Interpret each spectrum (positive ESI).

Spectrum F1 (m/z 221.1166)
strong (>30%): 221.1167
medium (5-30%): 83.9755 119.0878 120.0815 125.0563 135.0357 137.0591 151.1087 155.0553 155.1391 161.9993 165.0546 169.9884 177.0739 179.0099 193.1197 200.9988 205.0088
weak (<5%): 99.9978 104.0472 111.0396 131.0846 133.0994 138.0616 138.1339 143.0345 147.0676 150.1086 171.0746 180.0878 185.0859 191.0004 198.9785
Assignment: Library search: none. Formula: undetermined. Neutral losses: CO to 193.1197, C4H8 to 165.0546. Eluted at 4.6 min.

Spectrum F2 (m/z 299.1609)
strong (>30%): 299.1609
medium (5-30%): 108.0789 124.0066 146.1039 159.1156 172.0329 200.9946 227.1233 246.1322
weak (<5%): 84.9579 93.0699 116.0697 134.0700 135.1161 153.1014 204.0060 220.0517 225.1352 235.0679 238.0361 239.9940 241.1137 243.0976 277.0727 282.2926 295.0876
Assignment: Ion formula probably C17H24NaO3+. This ion alone may not settle the call. Eluted at 4.6 min.

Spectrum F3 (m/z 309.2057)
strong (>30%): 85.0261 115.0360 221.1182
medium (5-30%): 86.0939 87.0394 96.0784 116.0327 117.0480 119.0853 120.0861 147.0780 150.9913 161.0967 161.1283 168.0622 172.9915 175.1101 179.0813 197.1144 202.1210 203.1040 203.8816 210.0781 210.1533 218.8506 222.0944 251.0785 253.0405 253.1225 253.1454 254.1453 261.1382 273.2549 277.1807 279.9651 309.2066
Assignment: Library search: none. Formula: undetermined. Small ions: 119.0853 C9H11+. Eluted at 4.7 min.

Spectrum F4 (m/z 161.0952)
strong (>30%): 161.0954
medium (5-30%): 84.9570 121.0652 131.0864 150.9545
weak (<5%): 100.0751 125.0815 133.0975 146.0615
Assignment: Ion formula probably C11H13O+. A better scan would help confirm this. Eluted at 4.9 min.

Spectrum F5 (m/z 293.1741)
strong (>30%): 181.0501 [C9H9O4+] 237.1102 [C13H17O4+ (loss of C4H8)] 293.1747 [precursor]
medium (5-30%): 97.0614 107.0840 [C8H11+] 111.0425 [C6H7O2+] 111.0797 [C7H11O+] 135.0403 151.1095 [C10H15O+] 153.0514 161.0956 [C11H13O+] 163.0357 167.1095 177.0933 181.1259 182.0536 191.1048 [C12H15O2+] 195.1012 [C11H15O3+ (loss of C6H10O)] 203.1130 209.1138 219.1054 237.0536 237.0666 238.1156 251.1239 [C14H19O4+ (loss of C3H6)]
weak (<5%): 133.0631 [C9H9O+] 135.1214 137.0239 137.0938 [C9H13O+] 154.0697 159.0744 163.1047 196.0999 210.1149 235.1686 [C15H23O2+ (loss of C2H2O2)] 239.1154
Assignment: C17H25O4+; most likely C17H24O4 as [M+H]+. No structure assigned. Eluted at 4.9 min.

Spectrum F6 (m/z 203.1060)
strong (>30%): 161.0939 [C11H13O+ (loss of C2H2O)]
medium (5-30%): 95.0110 [C5H3O2+] 95.0896 97.0987 105.0684 [C8H9+ (loss of C5H6O2)] 115.0676 121.0607 128.0582 131.0503 131.9726 133.0506 133.1074 145.0630 [C10H9O+ (loss of C3H6O)] 146.0680 150.0623 160.0471 162.0124 162.0960 181.0686 184.8782 188.0604 203.1093
weak (<5%): 122.0700 128.9818 129.0644 133.0849 133.9717 141.0680 146.0973 155.0833 [C12H11+ (loss of CH4O2)] 159.0946 161.0578 [C10H9O2+ (loss of C3H6)] 169.0704 175.1086 200.0564
Assignment: Ion formula probably C13H15O2+. Eluted at 5.0 min.
Possible structures for C13H14O2 [M+H]+ (probability): octadecanoyl-[ACP], C=C(C)C1Cc2cc(C(C)=O)ccc2O1: 0.11 | not listed: 0.89

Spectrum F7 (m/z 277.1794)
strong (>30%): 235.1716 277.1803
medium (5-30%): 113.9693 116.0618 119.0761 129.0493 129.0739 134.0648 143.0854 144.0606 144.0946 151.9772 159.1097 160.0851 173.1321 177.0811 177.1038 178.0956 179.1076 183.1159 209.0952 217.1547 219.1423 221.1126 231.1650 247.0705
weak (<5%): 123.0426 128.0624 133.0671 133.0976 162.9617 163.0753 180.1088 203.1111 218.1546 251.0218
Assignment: Ion formula probably C17H25O3+. A better scan would help confirm this. Eluted at 5.0 min.

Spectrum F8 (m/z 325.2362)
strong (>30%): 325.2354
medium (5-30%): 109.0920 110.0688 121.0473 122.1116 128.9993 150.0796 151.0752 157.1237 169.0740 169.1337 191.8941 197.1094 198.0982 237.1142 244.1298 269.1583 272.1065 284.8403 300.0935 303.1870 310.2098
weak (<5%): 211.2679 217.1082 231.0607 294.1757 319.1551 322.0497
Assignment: Ion formula C17H34NaO4+; adduct and structure open. This ion alone may not settle the call. Eluted at 5.5 min.

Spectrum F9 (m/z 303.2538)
strong (>30%): 81.0674 85.0995 [C6H13+] 95.0848 [C7H11+] 109.1018 [C8H13+] 211.2061 [C14H27O+ (loss of C3H8O3)] 285.2411 [C17H33O3+ (loss of H2O)]
medium (5-30%): 75.0430 [C3H7O2+] 79.0386 [C2H7O3+] 83.0828 89.0576 91.0531 [C7H7+] 97.0987 99.1124 103.0734 [C5H11O2+] 111.1186 113.1346 123.1136 134.1013 138.1340 151.1428 189.1162 191.0928 192.0660 193.1990 212.2182 218.1389 229.2137 [C14H29O2+ (loss of C3H6O2)] 230.2172 244.0158 247.0166 257.9209 258.8835 261.1142 270.1641 280.1662 289.8338
Assignment: Tentatively the lipid MG 14:0 (C17H34O4, [M+H]+). Eluted at 5.5 min.

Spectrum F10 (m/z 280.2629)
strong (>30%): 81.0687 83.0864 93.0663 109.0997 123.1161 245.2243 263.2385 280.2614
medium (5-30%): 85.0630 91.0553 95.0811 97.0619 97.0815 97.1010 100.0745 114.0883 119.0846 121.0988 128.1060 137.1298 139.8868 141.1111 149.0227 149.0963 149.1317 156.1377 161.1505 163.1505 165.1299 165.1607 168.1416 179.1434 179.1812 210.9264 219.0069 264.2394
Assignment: Ion formula probably C18H34NO+. Eluted at 5.8 min.

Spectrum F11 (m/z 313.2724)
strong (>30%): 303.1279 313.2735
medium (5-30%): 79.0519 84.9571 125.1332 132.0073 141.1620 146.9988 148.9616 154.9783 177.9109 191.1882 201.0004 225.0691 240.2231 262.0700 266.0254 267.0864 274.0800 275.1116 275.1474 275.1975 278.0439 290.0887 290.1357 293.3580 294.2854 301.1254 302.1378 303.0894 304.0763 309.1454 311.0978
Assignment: Ion formula probably C19H37O3+. A better scan would help confirm this. Some main peaks are unassigned, so the spectrum may be mixed. Eluted at 6.2 min.

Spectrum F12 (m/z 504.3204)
strong (>30%): 263.0458 319.1113 375.1721 [C21H28O4P+] 431.2360 [C25H36O4P+ (loss of C4H11N)] 487.2958 [C29H44O4P+ (loss of NH3)]
medium (5-30%): 167.1481 264.0457 320.1160 376.1714 432.2370 433.2413 488.2931 [C28H43NO4P+ (loss of CH4)] 501.3423
weak (<5%): 85.1001 133.9774 141.1521 165.0675 183.0745 194.9580 215.0046 229.1579 245.0386 261.0221 312.1859 319.0706 337.1133 354.8258 377.1728 410.4194 414.7430 432.0313 432.1365 444.2148 450.7441 488.7294 489.2808
Assignment: Ion formula probably C29H47NO4P+. Eluted at 6.3 min.

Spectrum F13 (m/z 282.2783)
strong (>30%): 265.2550 282.2769 [precursor]
medium (5-30%): 83.0848 [C6H11+] 86.0558 93.0661 95.0866 [C7H11+] 97.0980 98.0670 100.0722 109.1003 [C8H13+] 111.0809 [C7H11O+] 111.1138 114.0909 [C6H12NO+] 123.1097 125.1286 128.1059 [C7H14NO+] 135.1163 [C10H15+] 139.1093 139.1465 [C10H19+] 149.1314 [C11H17+] 151.1481 [C11H19+] 155.1435 [C10H19O+] 156.1376 [C9H18NO+] 163.1466 167.1431 [C11H19O+] 170.1491 177.1600 184.1696 [C11H22NO+ (loss of C7H14)] 198.2223 [C13H28N+ (loss of C5H8O)] 212.2003 [C13H26NO+ (loss of C5H10)] 247.2391 [C18H31+ (loss of H2O + NH3)] 266.2537
weak (<5%): 99.0759 137.1324 [C10H17+] 139.0757 220.8680
Assignment: Ion formula probably C18H36NO+. Eluted at 6.4 min.

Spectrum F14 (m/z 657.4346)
strong (>30%): 163.1107 [C11H15O+] 259.1689 [C17H23O2+] 267.1218 [C14H19O5+] 323.1841 [C18H27O5+] 433.1846 [C23H29O8+] 489.2476 [C27H37O8+] 527.2991 [C31H43O7+]
medium (5-30%): 107.0486 [C7H7O+] 147.0777 149.0613 159.0791 [C11H11O+] 219.1746 [C15H23O+] 220.1789 260.1703 268.1241 324.1839 379.2383 415.1741 [C23H27O7+] 434.1855 471.2342 [C27H35O7+] 472.2390 490.2473 528.2970 545.3150 583.3682
weak (<5%): 83.0445 148.0904 161.0756 164.1153 188.0852 205.1183 229.1542 269.1226 380.2551 416.1743 639.4282
Assignment: [M+H]+ of C39H60O8; best candidate, uncertain: CC(C)(C)c1cc(CCC(=O)OCC(CO)(CO)COC(=O)CCc2cc(C(C)(C)C)c(O)c(C(C)(C)C)c2)cc(C(C)(C)C)c1O. Class: Benzene and substituted derivatives. Eluted at 6.6 min.
Possible structures for C39H60O8 [M+H]+ (probability): CC(C)(C)c1cc(CCC(=O)OCC(CO)(CO)COC(=O)CCc2cc(C(C)(C)C)c(O)c(C(C)(C)C)c2)cc(C(C)(C)C)c1O: 0.63 | CC(C)(C)c1cc(CCC(=O)OCC(C)(COC(=O)CCc2cc(C(C)(C)C)c(O)c(C(C)(C)C)c2)C(O)O)cc(C(C)(C)C)c1O: 0.07 | not listed: 0.30

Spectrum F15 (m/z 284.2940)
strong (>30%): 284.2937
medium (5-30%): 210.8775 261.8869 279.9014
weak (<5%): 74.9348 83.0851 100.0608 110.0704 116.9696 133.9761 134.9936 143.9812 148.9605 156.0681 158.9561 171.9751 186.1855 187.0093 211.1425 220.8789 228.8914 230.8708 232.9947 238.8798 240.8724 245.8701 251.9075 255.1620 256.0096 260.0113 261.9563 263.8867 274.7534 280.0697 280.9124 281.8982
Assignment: Ion formula probably C18H38NO+. A better scan would help confirm this. Eluted at 6.8 min.

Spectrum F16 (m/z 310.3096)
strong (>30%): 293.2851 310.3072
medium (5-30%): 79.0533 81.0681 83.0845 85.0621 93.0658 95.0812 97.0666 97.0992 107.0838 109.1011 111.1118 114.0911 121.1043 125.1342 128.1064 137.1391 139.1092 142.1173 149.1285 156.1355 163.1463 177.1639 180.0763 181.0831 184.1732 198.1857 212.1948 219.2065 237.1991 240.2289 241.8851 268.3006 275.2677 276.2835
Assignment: Tentatively the lipid FA 20:1 amide (C20H39NO, [M+H]+). Eluted at 7.1 min.

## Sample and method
Organism listed for the study: Escherichia coli
Acquired on: maXis 4G
Preparation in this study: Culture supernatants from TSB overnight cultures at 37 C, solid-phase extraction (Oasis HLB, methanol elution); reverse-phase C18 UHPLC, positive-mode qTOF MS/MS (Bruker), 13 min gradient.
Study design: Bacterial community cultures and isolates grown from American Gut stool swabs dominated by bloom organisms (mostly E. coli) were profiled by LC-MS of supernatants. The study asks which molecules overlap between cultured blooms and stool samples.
Extract: solid-phase extraction, methanol eluate
Material: culture supernatant
Medium: tryptic soy broth
Title: AMG Bloom Attack
Accession: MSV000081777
